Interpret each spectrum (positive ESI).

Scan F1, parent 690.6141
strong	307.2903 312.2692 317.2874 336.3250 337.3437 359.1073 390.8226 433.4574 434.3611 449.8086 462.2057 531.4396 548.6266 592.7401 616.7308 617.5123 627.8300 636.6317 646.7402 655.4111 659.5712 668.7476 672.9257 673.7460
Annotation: Best ion formula, uncertain: C47H80NO2+. A better scan would help confirm this. Retention 4341 s.

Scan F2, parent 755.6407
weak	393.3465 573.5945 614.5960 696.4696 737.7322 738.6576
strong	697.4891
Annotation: Best ion formula, uncertain: C51H83N2O2+. Another ion of the same compound would help confirm this. Some main peaks are unassigned, so the spectrum may be mixed. Retention 4324 s.

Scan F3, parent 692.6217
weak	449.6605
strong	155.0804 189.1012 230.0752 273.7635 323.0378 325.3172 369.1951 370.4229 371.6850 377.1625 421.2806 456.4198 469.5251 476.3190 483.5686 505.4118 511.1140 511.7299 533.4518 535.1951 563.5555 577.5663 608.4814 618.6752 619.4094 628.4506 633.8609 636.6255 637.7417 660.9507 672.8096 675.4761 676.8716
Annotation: Best ion formula, uncertain: C47H80NO2+. What was isolated is the M+2 isotope of that ion. Retention 4349 s.

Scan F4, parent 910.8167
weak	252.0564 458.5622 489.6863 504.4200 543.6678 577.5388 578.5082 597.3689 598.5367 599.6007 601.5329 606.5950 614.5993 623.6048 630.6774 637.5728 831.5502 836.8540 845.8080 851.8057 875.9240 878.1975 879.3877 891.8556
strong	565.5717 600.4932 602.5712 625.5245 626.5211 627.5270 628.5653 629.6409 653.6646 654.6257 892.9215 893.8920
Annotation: Best ion formula, uncertain: C59H108NO5+. A better scan would help confirm this. Retention 4342 s.

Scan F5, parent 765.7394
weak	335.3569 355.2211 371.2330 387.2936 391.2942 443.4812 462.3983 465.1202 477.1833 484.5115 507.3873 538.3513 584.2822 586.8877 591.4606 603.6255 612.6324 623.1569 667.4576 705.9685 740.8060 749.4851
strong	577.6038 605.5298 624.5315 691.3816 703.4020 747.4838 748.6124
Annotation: Best ion formula, uncertain: C48H97N2O4+. Another ion of the same compound would help confirm this. Retention 4332 s.

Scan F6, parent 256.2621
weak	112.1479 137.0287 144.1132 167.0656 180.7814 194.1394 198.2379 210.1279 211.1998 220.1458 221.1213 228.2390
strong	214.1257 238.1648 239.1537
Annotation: Best ion formula, uncertain: C16H34NO+. Some main peaks are unassigned, so the spectrum may be mixed. Retention 4361 s.

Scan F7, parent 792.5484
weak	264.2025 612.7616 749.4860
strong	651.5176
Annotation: Best ion formula, uncertain: C45H79NO8P+. Retention 4346 s.

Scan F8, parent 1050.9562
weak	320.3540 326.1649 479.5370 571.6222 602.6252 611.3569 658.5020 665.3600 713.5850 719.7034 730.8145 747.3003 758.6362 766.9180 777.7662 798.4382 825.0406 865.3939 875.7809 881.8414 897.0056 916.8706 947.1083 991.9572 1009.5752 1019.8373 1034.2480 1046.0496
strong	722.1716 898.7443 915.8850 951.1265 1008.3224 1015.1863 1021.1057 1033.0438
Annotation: Best ion formula, uncertain: C65H128NO8+. A better scan would help confirm this. Retention 4343 s.

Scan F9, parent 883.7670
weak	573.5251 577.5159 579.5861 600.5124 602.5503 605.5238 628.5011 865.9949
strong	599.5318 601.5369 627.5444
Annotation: Composition C55H104NaO6+; not identified further. A better scan would help confirm this. Retention 4336 s.

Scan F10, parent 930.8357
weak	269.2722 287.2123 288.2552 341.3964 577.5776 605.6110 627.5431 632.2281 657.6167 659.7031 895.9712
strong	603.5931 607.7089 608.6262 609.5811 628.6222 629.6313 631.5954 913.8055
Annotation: Composition C59H110NO6+; not identified further. Likely class: Glycerolipids. What was isolated is the M+2 isotope of that ion. Retention 4329 s.

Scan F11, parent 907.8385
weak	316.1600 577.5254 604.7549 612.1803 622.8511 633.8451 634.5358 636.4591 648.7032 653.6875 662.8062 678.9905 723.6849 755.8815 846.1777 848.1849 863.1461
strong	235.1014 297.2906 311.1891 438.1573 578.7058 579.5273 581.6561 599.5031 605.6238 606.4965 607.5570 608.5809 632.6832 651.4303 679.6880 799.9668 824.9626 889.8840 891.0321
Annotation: Best ion formula, uncertain: C56H111N2O6+. Another ion of the same compound would help confirm this. Retention 4338 s.

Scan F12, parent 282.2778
weak	95.0854 [C7H11+] 97.0647 [C6H9O+] 100.0755 [C5H10NO+] 107.0853 [C8H11+] 109.1010 [C8H13+] 111.0803 [C7H11O+] 111.1167 [C8H15+] 114.0911 [C6H12NO+] 121.1009 [C9H13+] 123.1165 [C9H15+] 125.0958 [C8H13O+] 125.1322 [C9H17+] 128.1066 [C7H14NO+] 135.1165 [C10H15+] 137.1322 [C10H17+] 139.1113 [C9H15O+] 142.1223 [C8H16NO+] 149.1322 [C11H17+] 151.1478 [C11H19+] 153.1271 [C10H17O+] 156.1380 [C9H18NO+] 163.1477 165.1633 [C12H21+] 167.1427 [C11H19O+] 170.1535 [C10H20NO+] 177.1633 181.1581 [C12H21O+] 184.1691 [C11H22NO+ (loss of C7H14)] 191.1790 198.1848 [C12H24NO+ (loss of C6H12)] 212.2005 [C13H26NO+ (loss of C5H10)] 226.2159 [C14H28NO+ (loss of C4H8)]
strong	97.1010 [C7H13+] 247.2414 [C18H31+ (loss of H2O + NH3)] 265.2519 [C18H33O+ (loss of NH3)] 282.2786 [precursor]
Annotation: Tentatively the lipid FA 18:1 amide (C18H35NO, [M+H]+). Retention 4333 s.

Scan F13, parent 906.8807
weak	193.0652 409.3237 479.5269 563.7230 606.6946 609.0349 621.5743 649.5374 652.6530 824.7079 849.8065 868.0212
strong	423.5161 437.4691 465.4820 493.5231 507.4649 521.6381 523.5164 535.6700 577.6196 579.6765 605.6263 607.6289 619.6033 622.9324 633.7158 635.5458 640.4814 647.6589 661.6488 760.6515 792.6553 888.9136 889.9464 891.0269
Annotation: Best ion formula, uncertain: C58H116NO5+. A better scan would help confirm this. Retention 4355 s.

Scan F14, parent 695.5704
weak	95.0853 [C7H11+] 97.1009 107.0856 [C8H11+] 109.1010 [C8H13+] 119.0851 [C9H11+] 121.1011 [C9H13+] 123.1164 [C9H15+] 133.1007 [C10H13+] 135.1164 [C10H15+] 149.1322 [C11H17+] 175.1482 [C13H19+] 187.1472 189.1632 [C14H21+] 215.1778 243.2098 [C18H27+] 259.2401 695.5677 [precursor]
strong	147.1161 [C11H15+] 161.1316 [C12H17+] 327.2284 [C20H32NaO2+] 369.3508 [C27H45+]
Annotation: Probably CE 20:4, C47H76O2, as [M+Na]+. Retention 4351 s.

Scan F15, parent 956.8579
weak	297.3331 315.3430 341.3481 627.6316 635.7338 657.6862 671.8270 672.6996 683.6680 [C47H87O2+] 699.7590 938.0841
strong	607.6630 655.6113 939.2836 939.9492
Annotation: Best ion formula, uncertain: C61H114NO6+. Likely class: Glycerolipids. Retention 4359 s.

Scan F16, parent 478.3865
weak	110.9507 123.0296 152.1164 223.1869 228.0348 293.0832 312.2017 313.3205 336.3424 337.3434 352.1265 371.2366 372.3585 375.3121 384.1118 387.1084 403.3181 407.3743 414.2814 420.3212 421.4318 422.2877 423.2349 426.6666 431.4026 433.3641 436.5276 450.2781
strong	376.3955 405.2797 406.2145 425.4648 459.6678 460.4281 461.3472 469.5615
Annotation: Best ion formula, uncertain: C29H52NO4+. A better scan would help confirm this. Retention 4362 s.

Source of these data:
Source: Mus musculus
MS platform: LTQ Orbitrap Velos
Preparation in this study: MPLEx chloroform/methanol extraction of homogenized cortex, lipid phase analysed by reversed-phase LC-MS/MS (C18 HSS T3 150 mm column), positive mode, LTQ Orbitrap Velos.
Material: brain cortex
Strain: C57BL/6J
Method: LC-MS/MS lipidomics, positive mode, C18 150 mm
Extract: MPLEx chloroform/methanol, lipid phase
Time: 1 days
Treatment: mock (PBS)
Study: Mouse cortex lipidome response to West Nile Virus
Keywords: omics, lipidomics, WNV
Accession: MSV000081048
